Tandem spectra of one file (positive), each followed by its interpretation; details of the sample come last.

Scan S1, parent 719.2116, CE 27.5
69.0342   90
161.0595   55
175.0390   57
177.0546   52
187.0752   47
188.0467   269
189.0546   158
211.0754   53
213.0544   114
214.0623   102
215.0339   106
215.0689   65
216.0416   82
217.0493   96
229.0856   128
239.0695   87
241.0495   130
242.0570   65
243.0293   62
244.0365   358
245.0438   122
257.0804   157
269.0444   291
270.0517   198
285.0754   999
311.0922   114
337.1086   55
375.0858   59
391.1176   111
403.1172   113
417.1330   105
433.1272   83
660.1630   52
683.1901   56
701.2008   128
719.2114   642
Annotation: Losses from the precursor: H2O to 701.2008. Formula candidates: C41H35O12+ (score 0.84, explains 92%). The first would be C41H34O12 as [M+H]+. Under C41H35O12+: assigned ions: 701.2008 C41H33O11+, 683.1901 C41H31O10+, 433.1272 C25H21O7+, 417.1330 C25H21O6+, 403.1172 C24H19O6+, 391.1176 C23H19O6+, 375.0858 C22H15O6+, 337.1086 C20H17O5+, 311.0922 C18H15O5+, 285.0754 C16H13O5+, 269.0444 C15H9O5+, 257.0804 C15H13O4+, 243.0293 C13H7O5+, 241.0495 C14H9O4+, 229.0856 C14H13O3+, 217.0493 C12H9O4+, 215.0339 C12H7O4+, 213.0544 C13H9O3+, 211.0754 C14H11O2+, 189.0546 C11H9O3+, 187.0752 C12H11O2+, 177.0546 C10H9O3+, 175.0390 C10H7O3+, 161.0595 C10H9O2+, 69.0342 C4H5O+.

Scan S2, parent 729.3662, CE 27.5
55.0551   16 <C4H7+>
57.0343   25 <C3H5O+>
61.0293   49 <C2H5O2+>
67.0550   30 <C5H7+>
69.0343   48 <C4H5O+>
69.0707   19 <C5H9+>
71.0498   17 <C4H7O+>
73.0292   30 <C3H5O2+>
79.0550   33 <C6H7+>
83.0862   17 <C6H11+>
85.0290   72 <C4H5O2+>
91.0396   27 <C3H7O3+>
91.0546   41 <C7H7+>
93.0705   37 <C7H9+>
95.0496   28 <C6H7O+>
95.0860   30 <C7H11+>
97.0289   42 <C5H5O2+>
101.0239   18 <C4H5O3+>
105.0701   37 <C8H9+>
107.0859   28 <C8H11+>
109.1016   19 <C8H13+>
119.0856   32 <C9H11+>
121.1016   18 <C9H13+>
127.0392   19 <C6H7O3+>
133.1016   25 <C10H13+>
147.1175   20 <C11H15+>
149.0963   23 <C10H13O+>
157.1018   17 <C12H13+>
175.1121   16 <C12H15O+>
193.1225   33 <C12H17O2+>
243.0844   26 <C9H16NaO6+>
267.1599   16 <C15H23O4+>
283.1524   44 <C13H24NaO5+>
469.2041   113 <C21H34NaO10+>
501.2311   122 <C22H38NaO11+>
729.3661   999 <C34H58NaO15+ (precursor)>
Annotation: Best ion formula, uncertain: C34H58NaO15+.

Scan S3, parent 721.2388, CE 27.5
55.0187   13
57.0343   143 <C3H5O+>
61.0293   64 <C2H5O2+>
69.0343   314 <C4H5O+>
71.0136   30
73.0291   359 <C3H5O2+>
81.0342   38
85.0290   420 <C4H5O2+>
87.0447   21
91.0393   23
97.0288   999 <C5H5O2+>
99.0443   26
101.0239   13
103.0395   13
109.0288   43 <C6H5O2+>
115.0393   450 <C5H7O3+>
123.0443   15
127.0390   145 <C6H7O3+>
133.0496   100 <C5H9O4+>
137.0595   16
139.0394   23
145.0495   149 <C6H9O4+>
157.0495   20
163.0601   87 <C6H11O5+>
193.0499   23
211.0600   199 <C10H11O5+>
223.0604   43 <C11H11O5+>
229.0706   152 <C10H13O6+>
241.0704   68 <C11H13O6+>
247.0819   27
259.0811   104 <C11H15O7+>
265.0915   112 <C10H17O8+>
277.0906   14
295.1023   314 <C11H19O9+>
325.1134   54 <C12H21O10+>
391.1249   14
Annotation: Best ion formula, uncertain: C27H45O22+. Likely class: Organooxygen compounds.

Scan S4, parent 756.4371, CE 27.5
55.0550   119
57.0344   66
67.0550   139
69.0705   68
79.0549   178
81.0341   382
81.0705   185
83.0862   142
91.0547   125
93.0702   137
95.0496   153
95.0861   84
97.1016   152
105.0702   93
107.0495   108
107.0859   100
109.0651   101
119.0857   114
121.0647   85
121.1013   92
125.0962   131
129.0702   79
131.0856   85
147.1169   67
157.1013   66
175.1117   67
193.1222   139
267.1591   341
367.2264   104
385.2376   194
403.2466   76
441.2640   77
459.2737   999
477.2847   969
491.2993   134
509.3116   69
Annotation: Low-mass fragments fit 157.1013 C12H13+, 147.1169 C11H15+, 131.0856 C10H11+, 129.0702 C10H9+, 125.0962 C8H13O+, 121.1013 C9H13+, 121.0647 C8H9O+, 119.0857 C9H11+, 109.0651 C7H9O+, 107.0859 C8H11+, 107.0495 C7H7O+, 105.0702 C8H9+, 97.1016 C7H13+, 95.0861 C7H11+, 95.0496 C6H7O+, 93.0702 C7H9+, 91.0547 C7H7+, 83.0862 C6H11+, 81.0705 C6H9+, 81.0341 C5H5O+, 79.0549 C6H7+, 69.0705 C5H9+.

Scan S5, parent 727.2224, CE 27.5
57.0343   56 <C3H5O+>
71.0499   292 <C4H7O+>
85.0290   324 <C4H5O2+>
119.0494   63 <C8H7O+>
121.0286   244 <C7H5O2+>
195.0287   93 <C9H7O5+>
203.0337   91 <C11H7O4+>
207.0289   89 <C10H7O5+>
217.0492   53 <C12H9O4+>
271.0594   53
283.0600   94 <C16H11O5+>
295.0598   999 <C17H11O5+>
296.0658   61
297.0759   84 <C17H13O5+>
299.0911   93 <C17H15O5+>
307.0598   105 <C18H11O5+>
321.0754   263 <C19H13O5+>
325.0703   841 <C18H13O6+>
335.0911   178 <C20H15O5+>
349.0704   289 <C20H13O6+>
361.0704   179 <C21H13O6+>
363.0851   57
373.0705   106 <C22H13O6+>
379.0811   73 <C21H15O7+>
391.0811   174 <C22H15O7+>
409.0918   83 <C22H17O8+>
427.1034   54 <C22H19O9+>
431.1128   216 <C25H19O7+>
443.1123   74 <C26H19O7+>
461.1227   526 <C26H21O8+>
485.1227   338 <C28H21O8+>
515.1334   292 <C29H23O9+>
527.1332   124
545.1439   245 <C30H25O10+>
563.1544   664 <C30H27O11+>
581.1648   383 <C30H29O12+>
Annotation: Best ion formula, uncertain: C36H39O16+.

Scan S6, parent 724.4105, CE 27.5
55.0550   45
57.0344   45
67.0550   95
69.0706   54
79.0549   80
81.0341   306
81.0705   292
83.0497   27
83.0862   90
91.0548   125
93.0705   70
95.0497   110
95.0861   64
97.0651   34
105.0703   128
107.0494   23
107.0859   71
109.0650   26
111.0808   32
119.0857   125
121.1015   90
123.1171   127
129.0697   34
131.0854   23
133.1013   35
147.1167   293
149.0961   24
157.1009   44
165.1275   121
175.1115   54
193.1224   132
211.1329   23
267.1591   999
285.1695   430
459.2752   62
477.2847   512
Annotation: Low-mass fragments fit 165.1275 C11H17O+, 147.1167 C11H15+, 123.1171 C9H15+, 121.1015 C9H13+, 119.0857 C9H11+, 107.0859 C8H11+, 105.0703 C8H9+, 95.0861 C7H11+, 95.0497 C6H7O+, 93.0705 C7H9+, 91.0548 C7H7+, 83.0862 C6H11+, 81.0705 C6H9+, 81.0341 C5H5O+, 79.0549 C6H7+.

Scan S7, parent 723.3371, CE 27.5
91.0547   21
94.0418   41
103.0546   55 <C8H7+>
105.0705   21
122.0364   90
128.0622   15
131.0492   89 <C9H7O+>
133.0650   28
137.0597   999 <C8H9O2+>
143.0854   19
145.0648   26
149.0599   16
151.0754   73 <C9H11O2+>
163.0753   178 <C10H11O2+>
165.0910   19
171.0804   20
175.0755   34
177.0912   19
187.0752   20
189.0907   19
203.1065   52 <C13H15O2+>
235.0753   20
241.0859   18
261.0912   17
265.0853   15
267.1021   23
271.0962   42 <C16H15O4+>
273.1128   19
293.1171   14
299.1281   24
425.1743   19
429.1693   36
457.2005   29
461.1956   57 <C28H29O6+>
479.2056   19
619.2692   31
Annotation: Tentatively COc1cc(CC(CO)C(CO)Cc2cc(OC)c(O)c(-c3cc(CC(CO)C(CO)Cc4ccc(O)c(OC)c4)cc(OC)c3O)c2)ccc1O or a related isomer (C40H50O12, [M+H]+).
Ranked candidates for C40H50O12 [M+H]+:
COc1cc(CC(CO)C(CO)Cc2cc(OC)c(O)c(-c3cc(CC(CO)C(CO)Cc4ccc(O)c(OC)c4)cc(OC)c3O)c2)ccc1O, p=0.32
COc1cc(CC(CO)C(COOCC(Cc2ccc(O)c(OC)c2)C(CO)Cc2ccc(O)c(OC)c2)Cc2ccc(O)c(OC)c2)ccc1O, p=0.07
none of these, p=0.61

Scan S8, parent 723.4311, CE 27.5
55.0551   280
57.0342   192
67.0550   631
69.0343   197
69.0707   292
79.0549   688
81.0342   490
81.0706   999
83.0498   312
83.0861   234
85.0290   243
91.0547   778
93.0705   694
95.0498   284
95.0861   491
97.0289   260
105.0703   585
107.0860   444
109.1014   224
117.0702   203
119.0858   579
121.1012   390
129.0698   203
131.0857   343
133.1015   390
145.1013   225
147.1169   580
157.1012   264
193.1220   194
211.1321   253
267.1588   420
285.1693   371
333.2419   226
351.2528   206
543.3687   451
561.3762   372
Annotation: Losses from the precursor: C6H12O6 to 543.3687. Formula candidates: C39H63O12+ (score 0.66, explains 86%). The first would be C39H62O12 as [M+H]+. Under C39H63O12+: fragments: 543.3687 C33H51O6+, 351.2528 C21H35O4+, 333.2419 C21H33O3+, 285.1693 C15H25O5+, 267.1588 C15H23O4+, 193.1220 C12H17O2+, 157.1012 C12H13+, 147.1169 C11H15+, 145.1013 C11H13+, 133.1015 C10H13+, 131.0857 C10H11+, 129.0698 C10H9+, 121.1012 C9H13+, 119.0858 C9H11+, 117.0702 C9H9+, 109.1014 C8H13+, 107.0860 C8H11+, 105.0703 C8H9+, 97.0289 C5H5O2+, 95.0861 C7H11+, 95.0498 C6H7O+, 93.0705 C7H9+, 91.0547 C7H7+, 85.0290 C4H5O2+, 83.0861 C6H11+, 83.0498 C5H7O+, 81.0706 C6H9+, 81.0342 C5H5O+, 79.0549 C6H7+, 69.0707 C5H9+, 69.0343 C4H5O+, 67.0550 C5H7+, 57.0342 C3H5O+, 55.0551 C4H7+.

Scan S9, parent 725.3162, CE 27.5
55.0550   15
67.0550   55 <C5H7+>
69.0343   19
69.0706   13
79.0549   43 <C6H7+>
81.0342   44 <C5H5O+>
81.0706   51 <C6H9+>
85.0290   13
91.0548   30
93.0704   46 <C7H9+>
95.0499   11
95.0860   36
97.0289   20
105.0703   23
107.0859   25
109.0286   15
109.1015   21
119.0857   18
121.1013   23
127.0392   12
131.0853   16
133.1011   12
135.1168   13
137.0232   25
145.1013   11
153.0181   30
165.0181   21
201.0546   10
229.0494   39
257.0443   28
285.0392   15
303.0497   999 <C15H11O7+>
304.0533   18
Annotation: Likely CCC=CCC=CCC=CCCCCCCCC(=O)OCC1OC(Oc2c(-c3ccc(O)c(O)c3)oc3cc(O)cc(O)c3c2=O)C(O)C(O)C1O or a close isomer (C39H48O13, [M+H]+).
Ranked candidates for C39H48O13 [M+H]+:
CCC=CCC=CCC=CCCCCCCCC(=O)OCC1OC(Oc2c(-c3ccc(O)c(O)c3)oc3cc(O)cc(O)c3c2=O)C(O)C(O)C1O, p=0.74
none of these, p=0.26

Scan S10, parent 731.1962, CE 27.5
153.0181   205 <C7H5O4+>
163.0391   14
175.0389   15
177.0544   16
179.0337   68 <C9H7O4+>
192.0417   24
203.0334   17
205.0494   11
219.0287   95 <C11H7O5+>
315.0638   12
329.0801   16
330.0874   10
340.0705   10
357.0750   15
358.0829   31
375.0858   10
381.1122   14
397.1100   10
399.1245   18
482.1005   30
492.0828   11
505.1300   11
510.0938   46
523.1418   12
528.1061   10
533.1218   14
541.1498   19
551.1333   99 <C32H23O9+>
569.1436   999 <C32H25O10+>
570.1473   37
Annotation: Best ion formula, uncertain: C38H35O15+.

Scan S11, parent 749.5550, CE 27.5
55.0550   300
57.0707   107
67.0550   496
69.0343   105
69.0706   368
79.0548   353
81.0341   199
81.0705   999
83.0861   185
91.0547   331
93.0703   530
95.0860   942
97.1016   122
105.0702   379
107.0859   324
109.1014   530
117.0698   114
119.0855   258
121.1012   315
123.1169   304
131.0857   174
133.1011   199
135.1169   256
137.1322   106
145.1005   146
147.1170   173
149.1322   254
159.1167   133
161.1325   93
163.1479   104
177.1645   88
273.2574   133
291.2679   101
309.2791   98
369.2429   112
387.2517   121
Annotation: Formula candidates: C44H77O9+ (score 0.70, explains 85%). The first would be C44H76O9 as [M+H]+. Under C44H77O9+: main product ions: 369.2429 C24H33O3+, 309.2791 C20H37O2+, 291.2679 C20H35O+, 273.2574 C20H33+, 177.1645 C13H21+, 163.1479 C12H19+, 161.1325 C12H17+, 159.1167 C12H15+, 149.1322 C11H17+, 147.1170 C11H15+, 145.1005 C11H13+, 137.1322 C10H17+, 135.1169 C10H15+, 133.1011 C10H13+, 131.0857 C10H11+, 123.1169 C9H15+, 121.1012 C9H13+, 119.0855 C9H11+, 117.0698 C9H9+, 109.1014 C8H13+, 107.0859 C8H11+, 105.0702 C8H9+, 97.1016 C7H13+, 95.0860 C7H11+, 93.0703 C7H9+, 91.0547 C7H7+, 83.0861 C6H11+, 81.0705 C6H9+, 81.0341 C5H5O+, 79.0548 C6H7+, 69.0706 C5H9+, 69.0343 C4H5O+, 67.0550 C5H7+, 57.0707 C4H9+, 55.0550 C4H7+.

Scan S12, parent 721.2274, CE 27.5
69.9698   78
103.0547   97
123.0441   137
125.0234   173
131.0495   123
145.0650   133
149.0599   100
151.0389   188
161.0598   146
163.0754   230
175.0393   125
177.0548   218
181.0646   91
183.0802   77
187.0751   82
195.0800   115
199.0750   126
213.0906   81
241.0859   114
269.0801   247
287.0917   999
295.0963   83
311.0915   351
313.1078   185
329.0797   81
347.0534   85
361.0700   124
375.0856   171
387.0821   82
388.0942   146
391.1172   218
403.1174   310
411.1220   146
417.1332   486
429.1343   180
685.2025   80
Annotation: Formula candidates: C41H37O12+ (score 0.66, explains 95%). The first would be C41H36O12 as [M+H]+. Under C41H37O12+: main product ions: 429.1343 C26H21O6+, 417.1332 C25H21O6+, 411.1220 C26H19O5+, 403.1174 C24H19O6+, 391.1172 C23H19O6+, 375.0856 C22H15O6+, 361.0700 C21H13O6+, 313.1078 C18H17O5+, 311.0915 C18H15O5+, 295.0963 C18H15O4+, 287.0917 C16H15O5+, 241.0859 C15H13O3+, 213.0906 C14H13O2+, 199.0750 C13H11O2+, 195.0800 C14H11O+, 187.0751 C12H11O2+, 183.0802 C13H11O+, 181.0646 C13H9O+, 177.0548 C10H9O3+, 175.0393 C10H7O3+, 163.0754 C10H11O2+, 161.0598 C10H9O2+, 151.0389 C8H7O3+, 149.0599 C9H9O2+, 145.0650 C10H9O+, 131.0495 C9H7O+, 125.0234 C6H5O3+, 123.0441 C7H7O2+, 103.0547 C8H7+.

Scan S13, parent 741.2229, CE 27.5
57.0343   40 <C3H5O+>
71.0499   234 <C4H7O+>
85.0290   285 <C4H5O2+>
121.0284   44 <C7H5O2+>
129.0547   42 <C6H9O3+>
165.0179   30
183.0291   35
267.0649   93 <C16H11O4+>
271.0599   390 <C15H11O5+>
281.0804   62 <C17H13O4+>
283.0599   999 <C16H11O5+>
284.0671   88
295.0605   126 <C17H11O5+>
297.0754   33
305.0811   28
309.0752   206 <C18H13O5+>
313.0703   906 <C17H13O6+>
323.0909   150 <C19H15O5+>
333.0747   42
337.0703   389 <C19H13O6+>
349.0702   129 <C20H13O6+>
351.0863   45 <C20H15O6+>
361.0702   112 <C21H13O6+>
367.0808   63 <C20H15O7+>
379.0809   170 <C21H15O7+>
397.0914   113 <C21H17O8+>
415.1024   100 <C21H19O9+>
433.1126   116 <C21H21O10+>
445.1147   48 <C22H21O10+>
475.1233   264 <C23H23O11+>
499.1227   117 <C25H23O11+>
529.1337   197 <C26H25O12+>
541.1331   57
559.1443   144 <C27H27O13+>
577.1547   487 <C27H29O14+>
595.1653   596 <C27H31O15+>
Annotation: Tentatively 7-O-[alpha-rhamnosyl-(1->2)-glucosyl]isovitexin, CC1OC(OC2C(Oc3cc4oc(-c5ccc(O)cc5)cc(=O)c4c(O)c3C3OC(CO)C(O)C(O)C3O)OC(CO)C(O)C2O)C(O)C(O)C1O or a related isomer (C33H40O19, [M+H]+). Likely class: Flavonoids.
Ranked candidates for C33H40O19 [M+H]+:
7-O-[alpha-rhamnosyl-(1->2)-glucosyl]isovitexin, CC1OC(OC2C(Oc3cc4oc(-c5ccc(O)cc5)cc(=O)c4c(O)c3C3OC(CO)C(O)C(O)C3O)OC(CO)C(O)C2O)C(O)C(O)C1O, p=0.20
CC1OC(OCC2OC(Oc3cc4oc(-c5ccc(O)cc5)cc(=O)c4c(O)c3C3OC(CO)C(O)C(O)C3O)C(O)C(O)C2O)C(O)C(O)C1O, p=0.04
none of these, p=0.76

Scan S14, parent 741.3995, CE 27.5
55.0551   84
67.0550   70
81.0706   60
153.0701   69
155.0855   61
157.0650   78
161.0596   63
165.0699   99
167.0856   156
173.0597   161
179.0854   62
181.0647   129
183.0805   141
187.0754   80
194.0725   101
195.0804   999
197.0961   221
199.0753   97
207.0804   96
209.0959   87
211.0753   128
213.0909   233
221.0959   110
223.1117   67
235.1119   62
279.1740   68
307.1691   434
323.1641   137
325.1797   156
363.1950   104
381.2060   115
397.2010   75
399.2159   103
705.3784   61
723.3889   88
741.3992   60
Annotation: Formula candidates: C45H57O9+ (score 0.76, explains 100%); C33H61N2O16+ (score 0.10, explains 96%). The first would be C45H56O9 as [M+H]+. Under C45H57O9+: assigned ions: 723.3889 C45H55O8+, 705.3784 C45H53O7+, 399.2159 C24H31O5+, 397.2010 C24H29O5+, 381.2060 C24H29O4+, 363.1950 C24H27O3+, 325.1797 C21H25O3+, 323.1641 C21H23O3+, 307.1691 C21H23O2+, 279.1740 C20H23O+, 235.1119 C17H15O+, 223.1117 C16H15O+, 221.0959 C16H13O+, 213.0909 C14H13O2+, 211.0753 C14H11O2+, 209.0959 C15H13O+, 207.0804 C15H11O+, 199.0753 C13H11O2+, 197.0961 C14H13O+, 195.0804 C14H11O+, 187.0754 C12H11O2+, 183.0805 C13H11O+, 181.0647 C13H9O+, 179.0854 C14H11+, 173.0597 C11H9O2+, 167.0856 C13H11+, 165.0699 C13H9+, 161.0596 C10H9O2+, 157.0650 C11H9O+, 155.0855 C12H11+, 153.0701 C12H9+, 81.0706 C6H9+, 67.0550 C5H7+, 55.0551 C4H7+.

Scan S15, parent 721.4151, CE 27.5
55.0550   456 <C4H7+>
57.0342   378 <C3H5O+>
67.0550   781 <C5H7+>
69.0342   344 <C4H5O+>
69.0706   287 <C5H9+>
79.0548   754 <C6H7+>
81.0341   768 <C5H5O+>
81.0705   998 <C6H9+>
83.0497   273 <C5H7O+>
83.0860   350 <C6H11+>
85.0290   410 <C4H5O2+>
91.0547   835 <C7H7+>
93.0703   706 <C7H9+>
95.0495   400 <C6H7O+>
95.0860   546 <C7H11+>
97.0288   297 <C5H5O2+>
105.0702   832 <C8H9+>
107.0858   374 <C8H11+>
117.0700   430 <C9H9+>
119.0857   626 <C9H11+>
121.1014   286 <C9H13+>
129.0699   336 <C10H9+>
131.0855   623 <C10H11+>
133.1013   471 <C10H13+>
143.0856   326 <C11H11+>
145.1011   468 <C11H13+>
147.1166   410 <C11H15+>
157.1011   368 <C12H13+>
159.1165   357 <C12H15+>
193.1219   299 <C12H17O2+>
257.1898   319 <C18H25O+>
275.2005   369 <C18H27O2+>
541.3524   930 <C33H49O6+>
559.3625   999 <C33H51O7+>
703.4058   297 <C39H59O11+>
721.4142   300 <C39H61O12+ (precursor)>
Annotation: C39H61O12+; most likely C39H60O12 as [M+H]+. No structure assigned.

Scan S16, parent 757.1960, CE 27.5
57.0343   49 <C3H5O+>
71.0499   238 <C4H7O+>
85.0290   279 <C4H5O2+>
121.0287   36
271.0238   42
283.0239   98
283.0598   39
285.0389   44 <C15H9O6+>
287.0548   55 <C15H11O6+>
295.0239   50
307.0588   61
309.0388   37
313.0334   124
389.0623   40
401.0660   88 <C23H13O7+>
402.0729   562 <C23H14O7+•>
403.0802   62
411.0866   42 <C25H15O6+>
413.0651   40 <C24H13O7+>
428.0887   84
431.0759   999 <C24H15O8+>
432.0793   39
455.0760   74 <C26H15O8+>
456.0838   67
461.0863   414 <C25H17O9+>
485.0868   115 <C27H17O9+>
487.1028   82 <C27H19O9+>
491.0968   679 <C26H19O10+>
497.0855   124
515.0968   643 <C28H19O10+>
527.0994   43
545.1082   246 <C29H21O11+>
557.1078   166
575.1182   264 <C30H23O12+>
593.1288   416 <C30H25O13+>
611.1386   109 <C30H27O14+>
Annotation: Best ion formula, uncertain: C36H37O18+.

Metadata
Organism listed for the study: Lespedeza thunbergii subsp. Formosa
Acquired on: Q Exactive
Study: Reference metabolome of Lespedeza thunbergii subsp. Formosa, several tissues, redundant spectra removed
